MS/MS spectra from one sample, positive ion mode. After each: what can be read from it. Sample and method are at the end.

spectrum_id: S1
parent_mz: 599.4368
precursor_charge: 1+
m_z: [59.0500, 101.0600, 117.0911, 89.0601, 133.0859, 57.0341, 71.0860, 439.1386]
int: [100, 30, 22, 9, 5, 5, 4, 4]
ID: Tentatively CC(O)COC(C)COC(C)COC(C)COC(C)COCC(C)OCC(C)OCC(C)OCC(C)OCC(C)O or a related isomer (C30H62O11, [M+H]+). RT = 1595 s.
Possible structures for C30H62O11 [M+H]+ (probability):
  PPG (10), CC(O)COC(C)COC(C)COC(C)COC(C)COC(C)COC(C)COC(C)COC(C)COC(C)CO 0.30
  CC(O)COC(C)COC(C)COC(C)COC(C)COCC(C)OCC(C)OCC(C)OCC(C)OCC(C)O 0.13
  other 0.57

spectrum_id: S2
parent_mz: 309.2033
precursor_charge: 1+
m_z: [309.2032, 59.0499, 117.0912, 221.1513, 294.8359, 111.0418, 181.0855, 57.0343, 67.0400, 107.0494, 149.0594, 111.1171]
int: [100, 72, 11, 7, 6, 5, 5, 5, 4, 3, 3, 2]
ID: Fragment formulas: 221.1513 C12H22NaO2+, 117.0912 C6H13O2+, 59.0499 C3H7O+. Tentatively 2,2,4-Trimethyl-1,3-pentadienol diisobutyrate, CC(C)C(=O)OCC(C)(C)C(OC(=O)C(C)C)C(C)C (C16H30O4, [M+Na]+). RT = 1600 s.
Possible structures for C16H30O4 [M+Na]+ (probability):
  2,2,4-Trimethyl-1,3-pentadienol diisobutyrate, CC(C)C(=O)OCC(C)(C)C(OC(=O)C(C)C)C(C)C 0.52
  other 0.48

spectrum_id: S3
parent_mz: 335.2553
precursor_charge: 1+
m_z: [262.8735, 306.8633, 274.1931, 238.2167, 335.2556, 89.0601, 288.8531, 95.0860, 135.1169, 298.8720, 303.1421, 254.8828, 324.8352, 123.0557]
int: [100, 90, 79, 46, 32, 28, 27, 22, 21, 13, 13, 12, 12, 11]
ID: Low-mass fragments fit 135.1169 C10H15+, 95.0860 C7H11+, 89.0601 C4H9O2+. Commonly read as 89.0601 (polyethylene glycol unit), though other structures fit. RT = 1587 s

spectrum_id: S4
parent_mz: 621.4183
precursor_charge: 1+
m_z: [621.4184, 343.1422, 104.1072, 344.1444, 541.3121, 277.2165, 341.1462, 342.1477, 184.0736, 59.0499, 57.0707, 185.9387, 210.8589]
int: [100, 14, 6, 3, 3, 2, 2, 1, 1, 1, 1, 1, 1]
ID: Ion formula C30H62NaO11+; adduct and structure open. Another ion of the same compound would help confirm this. RT = 1603 s

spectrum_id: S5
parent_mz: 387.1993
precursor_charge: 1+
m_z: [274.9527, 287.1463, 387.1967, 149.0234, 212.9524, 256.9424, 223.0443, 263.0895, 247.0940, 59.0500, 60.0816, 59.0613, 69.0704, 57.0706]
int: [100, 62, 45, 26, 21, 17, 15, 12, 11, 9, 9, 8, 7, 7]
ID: Low-mass fragments fit 69.0704 C5H9+, 57.0706 C4H9+. RT = 1597 s

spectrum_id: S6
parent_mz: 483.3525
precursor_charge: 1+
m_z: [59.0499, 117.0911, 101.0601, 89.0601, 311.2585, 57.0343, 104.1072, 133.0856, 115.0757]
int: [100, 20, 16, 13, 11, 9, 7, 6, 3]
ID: Likely PPG (8), CC(O)COC(C)COC(C)COC(C)COC(C)COC(C)COC(C)COC(C)CO or a close isomer (C24H50O9, [M+H]+). RT = 1596 s.
Possible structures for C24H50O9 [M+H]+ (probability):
  PPG (8), CC(O)COC(C)COC(C)COC(C)COC(C)COC(C)COC(C)COC(C)CO 0.25
  CC(O)COC(C)COC(C)COC(C)COCC(C)OCC(C)OCC(C)OCC(C)O 0.12
  other 0.63

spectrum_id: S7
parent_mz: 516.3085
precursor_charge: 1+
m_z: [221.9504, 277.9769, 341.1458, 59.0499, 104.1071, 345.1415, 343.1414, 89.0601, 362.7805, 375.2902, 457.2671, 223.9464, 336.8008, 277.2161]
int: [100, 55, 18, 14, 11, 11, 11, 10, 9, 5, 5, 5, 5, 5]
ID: Low-mass fragments fit 104.1071 C5H14NO+, 89.0601 C4H9O2+, 59.0499 C3H7O+. RT = 1597 s

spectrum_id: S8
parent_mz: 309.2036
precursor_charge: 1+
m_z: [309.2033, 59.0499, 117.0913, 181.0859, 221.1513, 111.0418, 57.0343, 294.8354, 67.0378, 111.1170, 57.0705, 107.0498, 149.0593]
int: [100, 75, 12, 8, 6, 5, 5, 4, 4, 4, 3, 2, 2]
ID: Tentatively 2,2,4-Trimethyl-1,3-pentadienol diisobutyrate, CC(C)C(=O)OCC(C)(C)C(OC(=O)C(C)C)C(C)C (C16H30O4, [M+Na]+). RT = 1594 s.
Possible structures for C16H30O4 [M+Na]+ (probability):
  2,2,4-Trimethyl-1,3-pentadienol diisobutyrate, CC(C)C(=O)OCC(C)(C)C(OC(=O)C(C)C)C(C)C 0.52
  other 0.48

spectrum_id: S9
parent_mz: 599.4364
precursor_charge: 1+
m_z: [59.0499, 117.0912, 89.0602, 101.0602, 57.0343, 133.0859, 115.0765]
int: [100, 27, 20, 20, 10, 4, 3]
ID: Assigned ions: 117.0912 C6H13O2+, 89.0602 C4H9O2+, 59.0499 C3H7O+. Tentatively CC(O)COC(C)COC(C)COC(C)COC(C)COCC(C)OCC(C)OCC(C)OCC(C)OCC(C)O or a related isomer (C30H62O11, [M+H]+). RT = 1589 s.
Possible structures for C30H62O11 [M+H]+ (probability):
  PPG (10), CC(O)COC(C)COC(C)COC(C)COC(C)COC(C)COC(C)COC(C)COC(C)COC(C)CO 0.30
  CC(O)COC(C)COC(C)COC(C)COC(C)COCC(C)OCC(C)OCC(C)OCC(C)OCC(C)O 0.13
  other 0.57

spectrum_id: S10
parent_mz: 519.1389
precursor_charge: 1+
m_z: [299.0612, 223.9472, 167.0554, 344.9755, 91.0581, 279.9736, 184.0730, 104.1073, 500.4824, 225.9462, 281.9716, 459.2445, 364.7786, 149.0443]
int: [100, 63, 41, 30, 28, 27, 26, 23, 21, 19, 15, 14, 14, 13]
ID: Likely siloxane background ion. RT = 1590 s

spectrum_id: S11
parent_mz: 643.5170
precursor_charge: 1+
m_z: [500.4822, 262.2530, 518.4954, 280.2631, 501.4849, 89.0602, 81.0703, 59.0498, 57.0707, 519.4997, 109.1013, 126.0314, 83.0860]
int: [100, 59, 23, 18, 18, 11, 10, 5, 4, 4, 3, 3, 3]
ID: Peaks explained: 500.4822 C34H62NO+, 262.2530 C18H32N+. Tentatively CCCCCCCCCC=CCCC=CC(O)C(COP(=O)(O)CCN)NC(=O)CCCCCCCCCCCCCCC or a related isomer (C36H71N2O5P, [M+H]+). RT = 1593 s.
Possible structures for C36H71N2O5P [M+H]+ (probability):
  CCCCCCCCCC=CCCC=CC(O)C(COP(=O)(O)CCN)NC(=O)CCCCCCCCCCCCCCC 0.38
  other 0.62

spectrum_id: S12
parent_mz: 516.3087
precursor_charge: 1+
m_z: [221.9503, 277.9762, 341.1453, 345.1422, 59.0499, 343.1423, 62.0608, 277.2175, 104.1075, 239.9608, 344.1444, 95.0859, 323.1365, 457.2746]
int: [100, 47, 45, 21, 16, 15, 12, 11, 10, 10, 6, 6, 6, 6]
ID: Low-mass fragments fit 104.1075 C5H14NO+, 95.0859 C7H11+, 62.0608 C2H8NO+. RT = 1604 s

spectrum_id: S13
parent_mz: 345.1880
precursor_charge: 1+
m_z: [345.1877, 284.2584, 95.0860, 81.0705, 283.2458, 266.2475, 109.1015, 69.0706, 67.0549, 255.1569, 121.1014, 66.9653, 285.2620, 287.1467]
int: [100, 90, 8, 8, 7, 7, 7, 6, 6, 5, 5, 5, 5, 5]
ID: Low-mass fragments fit 109.1015 C8H13+, 95.0860 C7H11+, 81.0705 C6H9+. RT = 1587 s

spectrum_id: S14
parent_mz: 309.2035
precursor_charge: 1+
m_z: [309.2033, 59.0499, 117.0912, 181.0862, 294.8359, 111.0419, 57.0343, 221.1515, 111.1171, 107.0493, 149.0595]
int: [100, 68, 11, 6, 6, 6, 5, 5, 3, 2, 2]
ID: Tentatively 2,2,4-Trimethyl-1,3-pentadienol diisobutyrate, CC(C)C(=O)OCC(C)(C)C(OC(=O)C(C)C)C(C)C (C16H30O4, [M+Na]+). RT = 1589 s.
Possible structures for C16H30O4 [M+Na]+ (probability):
  2,2,4-Trimethyl-1,3-pentadienol diisobutyrate, CC(C)C(=O)OCC(C)(C)C(OC(=O)C(C)C)C(C)C 0.52
  other 0.48

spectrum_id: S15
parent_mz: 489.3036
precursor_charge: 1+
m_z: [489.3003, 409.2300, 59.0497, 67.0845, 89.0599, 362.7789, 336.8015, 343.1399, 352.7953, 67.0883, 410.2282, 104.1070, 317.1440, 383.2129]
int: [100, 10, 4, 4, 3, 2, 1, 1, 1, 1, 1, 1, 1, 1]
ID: Low-mass fragments fit 104.1070 C5H14NO+, 89.0599 C4H9O2+, 59.0497 C3H7O+. Commonly read as 89.0599 (polyethylene glycol unit), though other structures fit. RT = 1597 s

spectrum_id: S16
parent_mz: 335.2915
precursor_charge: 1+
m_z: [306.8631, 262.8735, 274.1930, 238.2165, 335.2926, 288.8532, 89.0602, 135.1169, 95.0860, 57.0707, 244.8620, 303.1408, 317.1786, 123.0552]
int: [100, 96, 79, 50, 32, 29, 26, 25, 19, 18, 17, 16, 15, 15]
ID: Low-mass fragments fit 135.1169 C10H15+, 95.0860 C7H11+, 89.0602 C4H9O2+. Commonly read as 89.0602 (polyethylene glycol unit), though other structures fit. RT = 1596 s

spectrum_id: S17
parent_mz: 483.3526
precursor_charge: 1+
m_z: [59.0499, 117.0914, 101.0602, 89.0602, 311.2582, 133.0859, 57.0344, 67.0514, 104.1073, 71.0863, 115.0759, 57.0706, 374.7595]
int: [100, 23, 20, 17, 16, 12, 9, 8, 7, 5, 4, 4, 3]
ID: Likely PPG (8), CC(O)COC(C)COC(C)COC(C)COC(C)COC(C)COC(C)COC(C)CO or a close isomer (C24H50O9, [M+H]+). RT = 1590 s.
Possible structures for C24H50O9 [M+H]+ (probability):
  PPG (8), CC(O)COC(C)COC(C)COC(C)COC(C)COC(C)COC(C)COC(C)CO 0.25
  CC(O)COC(C)COC(C)COC(C)COCC(C)OCC(C)OCC(C)OCC(C)O 0.12
  other 0.63

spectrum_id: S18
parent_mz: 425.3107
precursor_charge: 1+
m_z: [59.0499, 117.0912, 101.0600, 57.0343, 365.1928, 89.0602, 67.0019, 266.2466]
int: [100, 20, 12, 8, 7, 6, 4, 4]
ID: Peaks explained: 117.0912 C6H13O2+, 101.0600 C5H9O2+, 59.0499 C3H7O+, 57.0343 C3H5O+. [M+H]+ of C21H44O8, probably PPG (7), CC(O)COC(C)COC(C)COC(C)COC(C)COC(C)COC(C)CO. RT = 1601 s.
Possible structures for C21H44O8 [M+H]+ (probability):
  PPG (7), CC(O)COC(C)COC(C)COC(C)COC(C)COC(C)COC(C)CO 0.71
  other 0.29

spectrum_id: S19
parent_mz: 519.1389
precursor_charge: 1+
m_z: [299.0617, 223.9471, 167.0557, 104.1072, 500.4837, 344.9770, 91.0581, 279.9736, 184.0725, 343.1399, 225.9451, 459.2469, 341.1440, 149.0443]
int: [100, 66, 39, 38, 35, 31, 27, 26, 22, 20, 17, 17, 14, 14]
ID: Likely siloxane background ion. A better scan would help confirm this. RT = 1597 s

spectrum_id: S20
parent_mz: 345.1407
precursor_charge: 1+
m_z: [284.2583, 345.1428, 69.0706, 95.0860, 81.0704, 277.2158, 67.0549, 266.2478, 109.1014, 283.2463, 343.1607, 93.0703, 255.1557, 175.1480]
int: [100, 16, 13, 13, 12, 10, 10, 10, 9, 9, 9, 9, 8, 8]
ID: Low-mass fragments fit 95.0860 C7H11+, 81.0704 C6H9+, 69.0706 C5H9+. RT = 1594 s

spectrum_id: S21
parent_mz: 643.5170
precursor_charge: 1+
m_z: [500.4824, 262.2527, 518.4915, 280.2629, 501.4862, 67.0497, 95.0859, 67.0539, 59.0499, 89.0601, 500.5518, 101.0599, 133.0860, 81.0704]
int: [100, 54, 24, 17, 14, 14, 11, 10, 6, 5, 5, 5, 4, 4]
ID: Tentatively CCCCCCCCCC=CCCC=CC(O)C(COP(=O)(O)CCN)NC(=O)CCCCCCCCCCCCCCC or a related isomer (C36H71N2O5P, [M+H]+). RT = 1599 s.
Possible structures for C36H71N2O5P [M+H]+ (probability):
  CCCCCCCCCC=CCCC=CC(O)C(COP(=O)(O)CCN)NC(=O)CCCCCCCCCCCCCCC 0.37
  other 0.63

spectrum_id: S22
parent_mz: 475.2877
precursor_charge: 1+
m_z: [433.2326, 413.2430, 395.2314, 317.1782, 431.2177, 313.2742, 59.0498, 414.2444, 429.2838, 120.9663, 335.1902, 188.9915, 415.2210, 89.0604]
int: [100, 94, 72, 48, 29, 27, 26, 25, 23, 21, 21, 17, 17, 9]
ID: Losses from the precursor: CH2O2 to 429.2838. Low-mass fragments fit 89.0604 C4H9O2+, 59.0498 C3H7O+. RT = 1599 s

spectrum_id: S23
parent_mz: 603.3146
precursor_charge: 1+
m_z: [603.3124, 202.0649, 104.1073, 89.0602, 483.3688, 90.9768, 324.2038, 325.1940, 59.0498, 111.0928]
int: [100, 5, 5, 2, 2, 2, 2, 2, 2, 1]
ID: Low-mass fragments fit 104.1073 C5H14NO+, 89.0602 C4H9O2+, 59.0498 C3H7O+. Commonly read as 104.1073 (choline), 89.0602 (polyethylene glycol unit), though other structures fit. RT = 1599 s

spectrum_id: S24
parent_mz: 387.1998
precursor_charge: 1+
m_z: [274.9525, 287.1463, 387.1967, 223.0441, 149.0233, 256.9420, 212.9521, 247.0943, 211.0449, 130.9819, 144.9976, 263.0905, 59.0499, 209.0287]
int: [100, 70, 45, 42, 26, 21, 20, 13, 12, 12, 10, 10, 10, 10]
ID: Low-mass fragments fit 149.0233 C8H5O3+, 59.0499 C3H7O+. Commonly read as 149.0233 (phthalate), though other structures fit. RT = 1604 s

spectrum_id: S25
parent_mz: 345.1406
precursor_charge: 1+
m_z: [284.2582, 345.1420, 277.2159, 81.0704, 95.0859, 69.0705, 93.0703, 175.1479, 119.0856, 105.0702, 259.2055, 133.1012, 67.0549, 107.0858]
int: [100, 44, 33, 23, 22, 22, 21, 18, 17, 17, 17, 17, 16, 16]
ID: Low-mass fragments fit 95.0859 C7H11+, 81.0704 C6H9+, 69.0705 C5H9+. RT = 1599 s

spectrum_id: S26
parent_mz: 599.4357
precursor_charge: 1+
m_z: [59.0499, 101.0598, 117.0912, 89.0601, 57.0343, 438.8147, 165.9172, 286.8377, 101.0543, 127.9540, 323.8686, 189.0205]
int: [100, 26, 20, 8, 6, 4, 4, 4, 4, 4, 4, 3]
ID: Fragment formulas: 117.0912 C6H13O2+, 101.0598 C5H9O2+, 89.0601 C4H9O2+, 59.0499 C3H7O+. Tentatively CC(O)COC(C)COC(C)COC(C)COC(C)COCC(C)OCC(C)OCC(C)OCC(C)OCC(C)O or a related isomer (C30H62O11, [M+H]+). RT = 1600 s.
Possible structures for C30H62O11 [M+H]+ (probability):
  PPG (10), CC(O)COC(C)COC(C)COC(C)COC(C)COC(C)COC(C)COC(C)COC(C)COC(C)CO 0.30
  CC(O)COC(C)COC(C)COC(C)COC(C)COCC(C)OCC(C)OCC(C)OCC(C)OCC(C)O 0.13
  other 0.57

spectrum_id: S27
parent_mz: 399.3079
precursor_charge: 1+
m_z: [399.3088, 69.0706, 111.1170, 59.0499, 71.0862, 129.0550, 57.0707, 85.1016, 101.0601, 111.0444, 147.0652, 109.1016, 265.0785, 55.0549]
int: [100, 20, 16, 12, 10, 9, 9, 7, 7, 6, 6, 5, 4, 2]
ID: Low-mass fragments fit 111.1170 C8H15+, 71.0862 C5H11+, 69.0706 C5H9+. RT = 1590 s

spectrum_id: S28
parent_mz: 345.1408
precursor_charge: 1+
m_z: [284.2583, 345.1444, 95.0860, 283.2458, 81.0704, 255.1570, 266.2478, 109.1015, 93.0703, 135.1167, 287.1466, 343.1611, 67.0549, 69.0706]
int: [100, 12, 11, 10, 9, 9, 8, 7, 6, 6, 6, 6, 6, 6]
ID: Low-mass fragments fit 109.1015 C8H13+, 95.0860 C7H11+, 81.0704 C6H9+. RT = 1588 s

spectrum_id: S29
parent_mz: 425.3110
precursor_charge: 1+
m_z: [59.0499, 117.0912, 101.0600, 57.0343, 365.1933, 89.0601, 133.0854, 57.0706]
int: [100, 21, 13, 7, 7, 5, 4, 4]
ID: [M+H]+ of C21H44O8, probably PPG (7), CC(O)COC(C)COC(C)COC(C)COC(C)COC(C)COC(C)CO. RT = 1595 s.
Possible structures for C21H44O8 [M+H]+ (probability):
  PPG (7), CC(O)COC(C)COC(C)COC(C)COC(C)COC(C)COC(C)CO 0.71
  other 0.29

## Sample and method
Species: Bathymodiolus childressi
Acquired on: Q Exactive
Preparation in this study: Gill tissue extracted for lipids and secondary metabolites; LC-MS/MS on a Q Exactive.
Run details: material: gill tissue
Title: Bathymodiolus comp
